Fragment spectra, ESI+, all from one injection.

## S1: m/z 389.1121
**Major (>25%)** 225.045 226.042 227.044 299.064
**Minor (<25%)** 151.027 152.022 161.009 163.063 167.052 168.061 190.995 202.049 207.033 210.014 212.996 223.062 224.070 227.017 251.976 266.999 267.026 267.999 270.886 281.048 283.163 315.029 342.264 370.079
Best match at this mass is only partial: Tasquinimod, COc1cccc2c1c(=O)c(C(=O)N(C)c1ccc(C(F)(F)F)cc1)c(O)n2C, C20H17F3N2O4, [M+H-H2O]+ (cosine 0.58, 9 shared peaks). Retention 6.5 min.

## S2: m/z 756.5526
**Major (>25%)** 184.074 [C5H15NO4P+]
**Minor (<25%)** 125.000 [C2H6O4P+] 575.497
C42H79NO8P+; most likely C42H78NO8P as [M+H]+. No structure assigned. Class: Glycerophospholipids. Retention 8.6 min.

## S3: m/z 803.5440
**Major (>25%)** 146.977 413.264 [C24H38NaO4+] 414.274
**Minor (<25%)** 154.089 167.155 171.000 184.076 185.080 301.133 303.131 380.205 443.267 [C23H39O8+] 465.219 466.246 575.552 588.504 599.479 599.516 621.486 622.442 622.499 622.586 745.430 745.477 745.518 746.114 746.488 747.487
Tentative composition C48H76NaO8+. Retention 8.5 min.

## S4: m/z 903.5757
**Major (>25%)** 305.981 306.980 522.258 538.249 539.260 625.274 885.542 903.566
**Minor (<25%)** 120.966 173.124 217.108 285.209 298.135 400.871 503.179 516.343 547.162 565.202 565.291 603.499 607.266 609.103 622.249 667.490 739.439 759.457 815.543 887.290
Tentative composition C47H85NO13P+. The selected precursor is its M+1 isotope peak. Retention 8.8 min.

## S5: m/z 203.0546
**Major (>25%)** 185.042 [C12H9S+ (H2O lost)] 186.049
**Minor (<25%)** 109.012 111.008 153.070 [C12H9+ (H2OS lost)] 186.128 188.045 203.052 [C12H11OS+ precursor]
[M+H]+ of C12H10OS, probably Diphenylsulfoxide, [O-][S+](c1ccccc1)c1ccccc1. Class: Benzene and substituted derivatives. Retention 4.2 min.
Structure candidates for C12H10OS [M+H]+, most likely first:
- Diphenylsulfoxide, [O-][S+](c1ccccc1)c1ccccc1 (79%)
- something else (21%)

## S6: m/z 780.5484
**Major (>25%)** 184.076 [C12H10NO+]
**Minor (<25%)** 124.998 137.007 183.980 184.046 185.078 207.995 310.757 337.105 355.138 405.252 437.337 439.219 [C21H37NaO6P+] 453.129 500.268 528.401 530.115 598.490 [C33H70NNaO4P+ (C9H10O4 lost)] 605.993 662.632 677.950 693.135 695.468 [C37H69NaO8P+ (C5H11N lost)] 716.114 721.518 725.519 761.479 779.029
Tentative composition C42H80NNaO8P+. This ion alone may not settle the call. Retention 7.1 min.

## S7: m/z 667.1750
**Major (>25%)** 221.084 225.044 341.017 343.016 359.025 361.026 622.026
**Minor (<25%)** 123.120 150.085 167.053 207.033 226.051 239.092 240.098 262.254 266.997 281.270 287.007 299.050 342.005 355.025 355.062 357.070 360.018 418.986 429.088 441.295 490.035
Reads as siloxane background ion. A better scan would help confirm this. Retention 8.7 min.

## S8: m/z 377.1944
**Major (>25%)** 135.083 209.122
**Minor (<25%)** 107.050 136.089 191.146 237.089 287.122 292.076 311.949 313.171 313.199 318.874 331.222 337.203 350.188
Tentative composition C21H29O6+. A better scan would help confirm this. Some main peaks are unassigned, so the spectrum may be mixed. Retention 4.0 min.

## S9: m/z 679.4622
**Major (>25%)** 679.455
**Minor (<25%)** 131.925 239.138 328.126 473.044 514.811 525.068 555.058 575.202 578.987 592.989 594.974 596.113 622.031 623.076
Tentative composition C33H68NaO12+. This ion alone may not settle the call. Retention 5.5 min.

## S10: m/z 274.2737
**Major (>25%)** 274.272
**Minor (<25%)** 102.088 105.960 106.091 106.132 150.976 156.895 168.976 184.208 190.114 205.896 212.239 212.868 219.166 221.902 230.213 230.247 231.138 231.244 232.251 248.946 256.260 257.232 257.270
C16H36NO2+; most likely C16H35NO2 as [M+H]+. No structure assigned. Retention 4.9 min.

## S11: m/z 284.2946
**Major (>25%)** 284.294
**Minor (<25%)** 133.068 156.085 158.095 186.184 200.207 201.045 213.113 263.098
Tentative composition C18H38NO+. Retention 7.8 min.

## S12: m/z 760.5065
**Major (>25%)** 184.080 [C5H14NO6+] 575.494
**Minor (<25%)** 111.119 163.158 185.078 186.087 263.234 313.277 313.306 350.255 [C17H36NO6+] 575.457 [C36H64O3P+ (C4H11NO7 lost)] 575.523 [C34H71O6+ (C6H4NO4P lost)] 576.491 576.547 577.492 [C33H70O5P+ (C7H5NO5 lost)] 577.541 757.458 758.014 758.483 758.557
A weak lead: PS 34:2, C40H74NO10P, [M+H]+. A better scan would help confirm this. Retention 8.6 min.

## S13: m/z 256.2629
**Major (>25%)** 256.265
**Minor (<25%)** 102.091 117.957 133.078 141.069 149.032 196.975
Ion formula C16H34NO+; adduct and structure open. A better scan would help confirm this. Retention 7.2 min.

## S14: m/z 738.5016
**Major (>25%)** 120.968 [C2H2O4P+] 164.011 575.515 [C34H72O4P+ (C5H2NNaO4 lost)] 597.480 695.452 736.645 738.502 [C39H74NNaO8P+ precursor]
**Minor (<25%)** 117.054 [C5H9O3+] 161.130 263.234 [C16H32NaO+] 299.008 306.293 314.266 415.227 416.226 439.234 504.346 575.390 576.520 598.501 599.498 [C37H68NaO4+ (C2H6NO4P lost)] 600.510 615.491 617.197 696.452 [C36H68NNaO8P+ (C3H6 lost)] 697.474 735.654 736.590
Tentative composition C39H74NNaO8P+. Retention 8.1 min.

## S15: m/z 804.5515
**Major (>25%)** 146.982 [C2H5NaO4P+] 184.075 621.498 622.495 745.477 [C41H71NaO8P+ (C3H9N lost)] 804.555 [C44H80NNaO8P+ precursor]
**Minor (<25%)** 120.963 135.120 148.004 186.108 259.097 [C15H15O4+] 263.242 264.235 268.009 284.816 321.271 434.136 465.240 497.024 520.418 541.444 599.501 600.506 623.508 697.001 717.456 746.475 [C40H70NNaO8P+ (C4H10 lost)] 747.495 [C41H73NaO8P+ (C3H7N lost)]
A weak lead: PC O-36:5;O, C44H80NO8P, [M+Na]+. Retention 8.1 min.

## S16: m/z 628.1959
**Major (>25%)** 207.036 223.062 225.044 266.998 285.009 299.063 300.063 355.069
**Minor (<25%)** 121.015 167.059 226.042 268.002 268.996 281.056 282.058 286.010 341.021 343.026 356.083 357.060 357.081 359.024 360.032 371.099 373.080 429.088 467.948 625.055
Reads as siloxane background ion. A better scan would help confirm this. Retention 8.3 min.

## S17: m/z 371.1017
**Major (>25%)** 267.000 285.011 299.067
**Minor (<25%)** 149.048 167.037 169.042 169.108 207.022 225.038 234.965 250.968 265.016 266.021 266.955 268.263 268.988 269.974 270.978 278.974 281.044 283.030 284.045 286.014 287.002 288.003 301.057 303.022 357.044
Reads as siloxane background ion. A better scan would help confirm this. Retention 7.8 min.

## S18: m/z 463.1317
**Major (>25%)** 207.035 223.064 225.043 281.054 282.057 299.064 300.067
**Minor (<25%)** 167.057 192.983 208.032 208.980 224.065 225.094 226.044 227.042 243.050 265.023 267.007 283.028 283.049 285.015 286.010 297.080 301.061 341.021 355.070 357.083 373.098
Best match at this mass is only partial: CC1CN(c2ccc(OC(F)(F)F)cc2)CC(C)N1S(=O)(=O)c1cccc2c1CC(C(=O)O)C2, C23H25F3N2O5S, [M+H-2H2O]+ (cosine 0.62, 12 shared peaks). Retention 7.2 min.

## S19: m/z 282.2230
**Major (>25%)** 134.098 [C9H12N+ (C11H16 lost)] 282.221 [C20H28N+ precursor]
**Minor (<25%)** 201.202 210.149 212.142 [C15H18N+ (C5H10 lost)] 249.089
C20H28N+; most likely C20H27N as [M+H]+. No structure assigned. Class: Benzene and substituted derivatives. A better scan would help confirm this. Retention 7.7 min.
Structure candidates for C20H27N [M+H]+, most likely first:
- N-phenyl-4-(2,4,4-trimethylpentan-2-yl)aniline, CC(C)(C)CC(C)(C)c1ccc(Nc2ccccc2)cc1 (46%)
- DBDPA, CC(C)(C)c1ccc(Nc2ccc(C(C)(C)C)cc2)cc1 (8%)
- 4-(2-methylheptan-2-yl)-N-phenylaniline, CCCCCC(C)(C)c1ccc(Nc2ccccc2)cc1 (5%)
- something else (41%)

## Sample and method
Instrument: maXis
Study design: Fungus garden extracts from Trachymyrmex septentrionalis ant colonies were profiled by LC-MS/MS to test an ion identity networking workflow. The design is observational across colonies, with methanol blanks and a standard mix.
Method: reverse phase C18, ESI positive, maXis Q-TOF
Run type: blank
Data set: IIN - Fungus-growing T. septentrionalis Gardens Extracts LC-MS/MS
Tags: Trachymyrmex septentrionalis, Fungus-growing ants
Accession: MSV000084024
